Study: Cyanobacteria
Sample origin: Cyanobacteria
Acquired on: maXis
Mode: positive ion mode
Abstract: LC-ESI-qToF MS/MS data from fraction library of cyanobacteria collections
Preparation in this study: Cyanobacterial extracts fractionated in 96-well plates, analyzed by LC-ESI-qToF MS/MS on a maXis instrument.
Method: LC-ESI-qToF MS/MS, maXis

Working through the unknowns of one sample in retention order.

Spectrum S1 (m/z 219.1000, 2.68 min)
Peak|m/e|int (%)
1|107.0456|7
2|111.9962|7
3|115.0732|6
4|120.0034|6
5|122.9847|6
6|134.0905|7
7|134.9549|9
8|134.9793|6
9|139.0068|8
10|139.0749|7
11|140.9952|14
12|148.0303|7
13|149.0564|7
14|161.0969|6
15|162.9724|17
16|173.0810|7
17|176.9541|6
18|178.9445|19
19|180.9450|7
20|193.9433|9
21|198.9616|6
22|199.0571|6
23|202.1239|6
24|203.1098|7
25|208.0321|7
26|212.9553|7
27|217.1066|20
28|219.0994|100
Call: Ion formula C11H16NaO3+; adduct and structure open. This ion alone may not settle the call.

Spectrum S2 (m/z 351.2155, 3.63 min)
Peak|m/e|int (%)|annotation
1|95.0471|4|
2|98.1021|5|
3|126.9987|5|
4|145.1007|7|C11H13+
5|161.1426|5|
6|165.0849|4|
7|181.0844|4|C10H13O3+ (loss of C10H18O2)
8|199.0713|6|
9|209.1044|5|
10|210.1187|5|
11|246.1143|4|
12|254.1469|5|
13|254.1850|5|
14|273.1494|4|C17H21O3+ (loss of C3H10O2)
15|275.1262|4|
16|280.2435|4|
17|294.1795|4|
18|296.6904|4|
19|299.2086|4|
20|305.1735|78|C18H25O4+ (loss of C2H6O)
21|306.1771|10|
22|307.1749|9|
23|333.1599|4|
24|333.2007|7|
25|333.2580|6|
26|334.2179|4|
27|349.1817|14|
28|351.2139|100|C20H31O5+ (precursor)
Call: Tentative composition C20H31O5+.
Chance of each structure for C20H30O5 [M+H]+: ethyl 2-[(2,4,6-trimethoxyphenyl)methylidene]octanoate, CCCCCCC(=Cc1c(OC)cc(OC)cc1OC)C(=O)OCC: 13%; ethyl 2-(3,5-dimethoxy-2-octanoylphenyl)acetate, CCCCCCCC(=O)c1c(CC(=O)OCC)cc(OC)cc1OC: 6%; other: 81%

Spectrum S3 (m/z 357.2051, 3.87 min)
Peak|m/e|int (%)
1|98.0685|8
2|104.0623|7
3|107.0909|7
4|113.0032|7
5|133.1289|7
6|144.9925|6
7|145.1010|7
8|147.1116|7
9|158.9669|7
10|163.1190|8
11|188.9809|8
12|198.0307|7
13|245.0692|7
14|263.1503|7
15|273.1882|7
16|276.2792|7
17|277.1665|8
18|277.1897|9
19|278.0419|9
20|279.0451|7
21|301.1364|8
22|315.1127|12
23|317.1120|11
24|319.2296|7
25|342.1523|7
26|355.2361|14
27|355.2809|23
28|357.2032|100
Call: Tentative composition C20H30NaO4+. This scan alone may not settle the call.

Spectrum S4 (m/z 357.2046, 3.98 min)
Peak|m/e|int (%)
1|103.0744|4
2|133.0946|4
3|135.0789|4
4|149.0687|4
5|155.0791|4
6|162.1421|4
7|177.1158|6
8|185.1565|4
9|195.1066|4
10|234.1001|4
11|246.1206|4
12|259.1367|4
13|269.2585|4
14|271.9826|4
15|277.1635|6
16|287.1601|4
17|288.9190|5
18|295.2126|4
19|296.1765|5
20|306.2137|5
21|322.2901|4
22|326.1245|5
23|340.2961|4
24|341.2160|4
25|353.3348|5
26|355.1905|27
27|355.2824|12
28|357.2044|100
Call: Tentative composition C20H30NaO4+. This ion alone may not settle the call.

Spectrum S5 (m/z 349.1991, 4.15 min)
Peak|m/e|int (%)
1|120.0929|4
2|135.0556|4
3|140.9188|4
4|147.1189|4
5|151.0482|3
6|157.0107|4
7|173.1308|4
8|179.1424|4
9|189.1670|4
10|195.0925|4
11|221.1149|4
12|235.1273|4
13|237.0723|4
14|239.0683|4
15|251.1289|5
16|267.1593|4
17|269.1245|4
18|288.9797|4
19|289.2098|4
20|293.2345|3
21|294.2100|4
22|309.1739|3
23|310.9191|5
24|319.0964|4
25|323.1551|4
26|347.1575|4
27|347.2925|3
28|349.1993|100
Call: Tentative composition C18H30NaO5+. This ion alone may not settle the call.

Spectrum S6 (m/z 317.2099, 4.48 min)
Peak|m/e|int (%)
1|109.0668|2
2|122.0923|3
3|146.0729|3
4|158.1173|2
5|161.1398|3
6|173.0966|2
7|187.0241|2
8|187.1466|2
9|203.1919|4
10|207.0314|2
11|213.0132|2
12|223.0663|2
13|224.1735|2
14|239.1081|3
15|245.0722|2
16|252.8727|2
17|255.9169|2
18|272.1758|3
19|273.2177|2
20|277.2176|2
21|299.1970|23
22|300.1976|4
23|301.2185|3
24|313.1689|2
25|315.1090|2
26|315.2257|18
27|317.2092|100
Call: Tentative composition C20H29O3+. This scan alone may not settle the call.

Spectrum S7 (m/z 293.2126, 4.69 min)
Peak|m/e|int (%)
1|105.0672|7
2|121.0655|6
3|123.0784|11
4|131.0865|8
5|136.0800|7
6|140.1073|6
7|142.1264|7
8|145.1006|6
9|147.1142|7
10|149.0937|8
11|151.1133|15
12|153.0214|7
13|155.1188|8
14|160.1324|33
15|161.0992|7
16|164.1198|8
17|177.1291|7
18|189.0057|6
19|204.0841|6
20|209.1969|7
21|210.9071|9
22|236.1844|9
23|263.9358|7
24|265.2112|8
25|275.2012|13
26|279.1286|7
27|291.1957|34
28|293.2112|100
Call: Tentative composition C18H29O3+.

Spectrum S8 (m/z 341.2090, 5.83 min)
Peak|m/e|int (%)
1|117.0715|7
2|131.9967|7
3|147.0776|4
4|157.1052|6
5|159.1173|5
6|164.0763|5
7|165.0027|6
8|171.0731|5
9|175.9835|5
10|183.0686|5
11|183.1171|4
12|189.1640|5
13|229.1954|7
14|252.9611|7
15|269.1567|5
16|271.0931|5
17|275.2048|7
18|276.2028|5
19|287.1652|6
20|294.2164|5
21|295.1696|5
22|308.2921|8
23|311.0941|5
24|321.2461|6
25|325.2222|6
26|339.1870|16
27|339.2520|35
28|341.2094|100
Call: Tentative composition C20H30NaO3+. This ion alone may not settle the call.

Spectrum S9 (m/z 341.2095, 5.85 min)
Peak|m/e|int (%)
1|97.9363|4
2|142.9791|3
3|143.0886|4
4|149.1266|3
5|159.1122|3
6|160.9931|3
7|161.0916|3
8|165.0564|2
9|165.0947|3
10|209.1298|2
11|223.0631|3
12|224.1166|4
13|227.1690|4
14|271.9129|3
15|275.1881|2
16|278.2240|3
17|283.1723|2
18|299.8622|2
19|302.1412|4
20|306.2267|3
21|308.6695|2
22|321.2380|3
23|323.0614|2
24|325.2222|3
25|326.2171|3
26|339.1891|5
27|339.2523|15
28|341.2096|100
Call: Tentative composition C20H30NaO3+. This ion alone may not settle the call.

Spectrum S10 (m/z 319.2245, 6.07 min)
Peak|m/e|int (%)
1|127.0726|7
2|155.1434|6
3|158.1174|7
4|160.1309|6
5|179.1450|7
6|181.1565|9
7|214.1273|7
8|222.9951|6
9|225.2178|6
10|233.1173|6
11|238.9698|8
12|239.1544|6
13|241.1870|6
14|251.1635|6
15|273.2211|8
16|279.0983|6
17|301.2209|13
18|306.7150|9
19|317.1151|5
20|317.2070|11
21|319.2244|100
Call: Tentative composition C20H31O3+. This scan alone may not settle the call.

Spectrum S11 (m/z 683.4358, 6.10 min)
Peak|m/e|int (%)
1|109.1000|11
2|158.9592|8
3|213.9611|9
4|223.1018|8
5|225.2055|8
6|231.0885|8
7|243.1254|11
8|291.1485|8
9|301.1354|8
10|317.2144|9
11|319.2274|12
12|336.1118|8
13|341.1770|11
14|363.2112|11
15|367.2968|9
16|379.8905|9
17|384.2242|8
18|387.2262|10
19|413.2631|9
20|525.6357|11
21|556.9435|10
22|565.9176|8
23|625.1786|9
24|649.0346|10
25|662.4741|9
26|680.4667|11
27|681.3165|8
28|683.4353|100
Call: Tentative composition C35H64NaO11+. This ion alone may not settle the call.

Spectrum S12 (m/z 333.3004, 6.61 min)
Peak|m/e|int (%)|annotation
1|91.0502|7|
2|108.0714|8|
3|123.1105|8|
4|125.1282|7|
5|133.0853|8|
6|141.1291|8|C9H17O+ (loss of C10H24O3)
7|145.1004|7|
8|145.8929|6|
9|150.8990|7|
10|151.0975|100|C6H15O4+ (loss of C13H26)
11|152.0920|5|
12|152.1141|8|
13|160.1233|7|
14|188.1090|8|
15|220.1747|7|
16|229.9164|6|
17|237.2008|6|
18|240.2698|6|
19|276.2428|6|
20|281.2536|7|
21|287.2330|6|
22|288.2086|7|
23|293.2275|6|
24|296.0699|7|
25|305.1033|6|
26|331.1609|8|
27|331.2205|6|
28|331.2572|10|
Call: Tentative composition C19H41O4+. This ion alone may not settle the call.

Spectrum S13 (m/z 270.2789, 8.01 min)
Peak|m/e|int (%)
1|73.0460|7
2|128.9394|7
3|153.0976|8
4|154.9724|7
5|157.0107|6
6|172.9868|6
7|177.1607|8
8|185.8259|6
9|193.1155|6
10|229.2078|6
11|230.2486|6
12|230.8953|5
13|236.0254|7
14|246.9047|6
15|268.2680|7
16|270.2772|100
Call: Tentative composition C17H36NO+. This scan alone may not settle the call.

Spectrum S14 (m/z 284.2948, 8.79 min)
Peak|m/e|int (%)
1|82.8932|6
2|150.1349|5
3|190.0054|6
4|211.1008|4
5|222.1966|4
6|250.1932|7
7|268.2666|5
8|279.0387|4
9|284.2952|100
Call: Tentative composition C18H38NO+.

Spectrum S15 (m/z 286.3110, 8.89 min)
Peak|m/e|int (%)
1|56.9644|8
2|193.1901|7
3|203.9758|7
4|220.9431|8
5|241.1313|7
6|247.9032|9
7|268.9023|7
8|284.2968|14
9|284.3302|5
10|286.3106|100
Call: Ion formula C18H40NO+; adduct and structure open. This scan alone may not settle the call.

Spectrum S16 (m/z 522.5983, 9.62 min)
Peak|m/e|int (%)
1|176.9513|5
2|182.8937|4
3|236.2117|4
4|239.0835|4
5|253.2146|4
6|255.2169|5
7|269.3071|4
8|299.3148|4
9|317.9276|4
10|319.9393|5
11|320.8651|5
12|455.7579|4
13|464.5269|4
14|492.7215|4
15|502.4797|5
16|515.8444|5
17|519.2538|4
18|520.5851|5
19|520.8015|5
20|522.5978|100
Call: Tentative composition C36H76N+. This scan alone may not settle the call.

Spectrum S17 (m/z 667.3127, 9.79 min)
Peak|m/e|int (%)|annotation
1|90.9762|9|
2|407.2414|9|
3|422.2407|13|
4|423.2555|10|
5|448.2655|7|
6|450.2901|10|
7|465.2228|13|
8|466.2261|16|C27H32NO6+
9|503.2425|15|
10|504.2460|10|
11|505.2410|8|
12|521.2833|12|
13|522.2930|13|
14|549.2950|12|
15|550.2906|6|
16|552.2676|11|
17|565.2795|11|C34H37N4O4+ (loss of C4H6O3)
18|566.2861|36|
19|567.2949|13|C34H39N4O4+ (loss of C4H4O3)
20|568.2980|9|
21|575.2709|12|
22|576.2643|14|C32H38N3O7+ (loss of C6H5N)
23|577.2759|9|
24|593.2771|10|C35H37N4O5+ (loss of C3H6O2)
25|649.3013|8|C38H41N4O6+ (loss of H2O)
26|665.3267|6|
27|665.4697|11|
28|667.3118|100|C38H43N4O7+ (precursor)
Call: C38H43N4O7+; most likely C38H42N4O7 as [M+H]+. No structure assigned. This scan alone may not settle the call.
Chance of each structure for C38H42N4O7 [M+H]+: C=Cc1c(C)c2cc3nc(c4c5nc(cc6[nH]c(cc1[nH]2)c(C)c6CC)C(C)=C5C(=O)OC4(O)C(=O)OCC)C(CCC(=O)OCC)C3C: 32%; COC(=O)CCC1=C(C)C2=NC1=CC1=NC(=Cc3[nH]c(c(=C(C)O)c3C)=CC3=NC(=C2)C(CCC(=O)OC)=C3C)C(C)=C1CCC(=O)OC: 4%; CCOC(=O)CC(O)=c1c(C)c2[nH]c1=CC1=NC(=CC3=NC(=CC4=NC(=C2)C(C)=C4CCC(=O)OC)C(CCC(=O)OC)=C3C)C(C)=C1C: 3%; other: 61%

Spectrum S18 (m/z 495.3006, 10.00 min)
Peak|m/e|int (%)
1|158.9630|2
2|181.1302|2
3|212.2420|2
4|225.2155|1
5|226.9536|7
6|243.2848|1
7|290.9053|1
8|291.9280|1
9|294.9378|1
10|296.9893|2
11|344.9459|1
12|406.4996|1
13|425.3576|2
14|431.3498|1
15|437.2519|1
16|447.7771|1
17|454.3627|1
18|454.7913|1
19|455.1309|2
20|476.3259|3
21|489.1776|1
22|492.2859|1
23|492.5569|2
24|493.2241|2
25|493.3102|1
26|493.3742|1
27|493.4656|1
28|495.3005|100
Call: Ion formula C29H45NaO3P+; adduct and structure open. This ion alone may not settle the call.

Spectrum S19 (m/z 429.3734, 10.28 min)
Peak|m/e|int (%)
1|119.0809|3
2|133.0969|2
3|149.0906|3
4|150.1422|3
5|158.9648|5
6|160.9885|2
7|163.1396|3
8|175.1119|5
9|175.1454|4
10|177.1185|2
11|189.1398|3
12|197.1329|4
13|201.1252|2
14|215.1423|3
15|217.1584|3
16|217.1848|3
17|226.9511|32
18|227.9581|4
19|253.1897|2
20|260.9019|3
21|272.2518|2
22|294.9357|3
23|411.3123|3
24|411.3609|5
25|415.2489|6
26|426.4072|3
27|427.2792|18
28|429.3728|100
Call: Tentative composition C29H49O2+. This scan alone may not settle the call.
